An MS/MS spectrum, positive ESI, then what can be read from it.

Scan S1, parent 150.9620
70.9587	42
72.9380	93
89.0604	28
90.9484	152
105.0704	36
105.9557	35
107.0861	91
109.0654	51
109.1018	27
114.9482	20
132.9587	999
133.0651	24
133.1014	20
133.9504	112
Not annotated. RT 107 s.

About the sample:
Organism or sample type: Mus musculus
Mass spectrometer: Q-Exactive
Study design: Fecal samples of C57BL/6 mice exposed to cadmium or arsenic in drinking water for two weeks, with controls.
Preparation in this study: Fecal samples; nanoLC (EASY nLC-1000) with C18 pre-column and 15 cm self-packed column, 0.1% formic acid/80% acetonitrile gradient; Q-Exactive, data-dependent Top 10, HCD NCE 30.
Time: 2 weeks exposure
Material: feces
Medium: drinking water
Strain: C57BL/6
Method: nanoLC Q-Exactive positive DDA
Study: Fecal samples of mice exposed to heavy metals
